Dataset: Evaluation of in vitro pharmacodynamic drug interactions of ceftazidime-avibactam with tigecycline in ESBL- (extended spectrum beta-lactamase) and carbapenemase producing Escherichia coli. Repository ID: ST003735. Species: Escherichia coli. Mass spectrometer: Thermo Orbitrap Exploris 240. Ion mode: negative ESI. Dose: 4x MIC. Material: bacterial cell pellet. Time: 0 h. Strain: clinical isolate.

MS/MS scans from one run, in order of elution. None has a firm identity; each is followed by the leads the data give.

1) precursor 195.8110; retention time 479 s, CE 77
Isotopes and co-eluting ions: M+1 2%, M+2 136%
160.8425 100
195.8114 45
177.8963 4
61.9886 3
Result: Likely inorganic or metal-containing ion. A better scan would help confirm this.

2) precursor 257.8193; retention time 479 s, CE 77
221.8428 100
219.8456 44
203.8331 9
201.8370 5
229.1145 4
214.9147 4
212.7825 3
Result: Likely inorganic or metal-containing ion.

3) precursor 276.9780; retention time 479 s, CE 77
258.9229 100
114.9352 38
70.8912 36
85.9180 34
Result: Likely inorganic or metal-containing ion.

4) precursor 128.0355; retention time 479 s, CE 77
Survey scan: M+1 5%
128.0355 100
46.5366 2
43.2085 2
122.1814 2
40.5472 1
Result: The ion is C5H6NO3-. A better scan would help confirm this.

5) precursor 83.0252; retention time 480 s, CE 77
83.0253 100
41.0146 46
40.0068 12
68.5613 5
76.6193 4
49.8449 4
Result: Likely formula C3H4N2O ([M-H]-, ion C3H3N2O-).
Ranked candidates for C3H4N2O [M-H]-: N-cyanoacetamide, CC(=O)NC#N (45%); none of these (55%)

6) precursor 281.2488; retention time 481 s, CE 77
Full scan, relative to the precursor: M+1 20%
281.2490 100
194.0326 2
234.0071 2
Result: Ion formula probably C18H33O2-. A better scan would help confirm this.

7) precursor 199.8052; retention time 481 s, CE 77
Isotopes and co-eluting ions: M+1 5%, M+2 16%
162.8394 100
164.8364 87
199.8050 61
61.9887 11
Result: Likely inorganic or metal-containing ion. A better scan would help confirm this.

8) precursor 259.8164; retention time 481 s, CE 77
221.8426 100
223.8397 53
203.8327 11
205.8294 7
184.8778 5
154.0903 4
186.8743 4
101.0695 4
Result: Likely inorganic or metal-containing ion.

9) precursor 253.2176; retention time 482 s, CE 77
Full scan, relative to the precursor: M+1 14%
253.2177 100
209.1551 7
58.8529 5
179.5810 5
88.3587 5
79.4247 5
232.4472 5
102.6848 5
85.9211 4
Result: The ion is C16H29O2-. A better scan would help confirm this.

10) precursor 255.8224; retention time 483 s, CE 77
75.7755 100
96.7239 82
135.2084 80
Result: Likely inorganic or metal-containing ion. A better scan would help confirm this.

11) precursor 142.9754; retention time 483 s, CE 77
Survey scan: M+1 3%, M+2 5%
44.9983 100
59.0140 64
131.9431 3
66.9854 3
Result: Probably not a sample metabolite as such: salt cluster ion, C3H4O4K-. A better scan would help confirm this.

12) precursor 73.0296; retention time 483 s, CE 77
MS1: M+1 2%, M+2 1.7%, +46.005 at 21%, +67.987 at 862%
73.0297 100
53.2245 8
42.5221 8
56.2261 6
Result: Ion formula probably C3H5O2-. A better scan would help confirm this.

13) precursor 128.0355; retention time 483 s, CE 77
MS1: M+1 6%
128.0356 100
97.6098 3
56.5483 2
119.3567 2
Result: Ion formula probably C5H6NO3-. A better scan would help confirm this.

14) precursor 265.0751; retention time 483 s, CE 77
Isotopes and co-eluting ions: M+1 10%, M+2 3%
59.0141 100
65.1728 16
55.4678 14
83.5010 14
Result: Ion formula probably C10H17O6S-. A better scan would help confirm this.
Peak assignments: 59.0141 C2H3O2-

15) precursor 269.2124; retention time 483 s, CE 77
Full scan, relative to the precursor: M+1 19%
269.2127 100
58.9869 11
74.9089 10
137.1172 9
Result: Ion formula probably C16H29O3-.

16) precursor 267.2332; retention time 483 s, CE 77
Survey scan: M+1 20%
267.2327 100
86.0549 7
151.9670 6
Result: The ion is C17H31O2-. A better scan would help confirm this.

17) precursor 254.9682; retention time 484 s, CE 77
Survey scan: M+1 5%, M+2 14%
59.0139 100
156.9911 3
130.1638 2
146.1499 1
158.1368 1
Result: Probably not a sample metabolite as such: salt cluster ion, C4H9O8PK-.

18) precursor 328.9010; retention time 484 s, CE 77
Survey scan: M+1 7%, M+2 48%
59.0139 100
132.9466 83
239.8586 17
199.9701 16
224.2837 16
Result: Probably not a sample metabolite as such: salt cluster ion, C4H9O8ClPK2-. A better scan would help confirm this.

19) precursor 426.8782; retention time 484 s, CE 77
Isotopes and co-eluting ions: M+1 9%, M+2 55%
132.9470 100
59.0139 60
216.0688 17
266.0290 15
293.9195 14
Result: Ion formula probably C16H6BrCl2O5-. A better scan would help confirm this.

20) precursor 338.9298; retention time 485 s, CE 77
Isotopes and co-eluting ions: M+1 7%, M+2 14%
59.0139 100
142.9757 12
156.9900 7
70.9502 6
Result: Probably not a sample metabolite as such: salt cluster ion, C5H10O10PK2-.

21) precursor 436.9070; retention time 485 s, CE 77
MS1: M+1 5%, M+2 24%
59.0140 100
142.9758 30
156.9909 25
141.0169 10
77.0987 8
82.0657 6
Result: Probably not a sample metabolite as such: salt cluster ion, C5H7O14PNa5-.

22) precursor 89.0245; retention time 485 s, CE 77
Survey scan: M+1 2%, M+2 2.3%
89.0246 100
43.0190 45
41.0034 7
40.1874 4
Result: The ion is C3H5O3-.
Peak assignments: 41.0034 C2HO- loss of CH4O2; 43.0190 C2H3O- loss of CH2O2; 89.0246 C3H5O3- (precursor)

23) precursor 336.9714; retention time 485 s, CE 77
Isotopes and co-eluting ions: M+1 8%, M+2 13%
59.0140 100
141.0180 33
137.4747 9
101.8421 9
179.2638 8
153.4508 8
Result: Probably not a sample metabolite as such: salt cluster ion, C8H12O8NaK2-.

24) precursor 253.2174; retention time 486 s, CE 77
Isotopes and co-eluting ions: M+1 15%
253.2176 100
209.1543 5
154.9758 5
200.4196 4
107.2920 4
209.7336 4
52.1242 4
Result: Likely formula C16H30O2 ([M-H]-, ion C16H29O2-).

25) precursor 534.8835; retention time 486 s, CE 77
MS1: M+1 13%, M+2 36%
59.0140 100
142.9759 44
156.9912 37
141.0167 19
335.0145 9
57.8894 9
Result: Probably not a sample metabolite as such: salt cluster ion, C5H6O14F6P2Na3-.
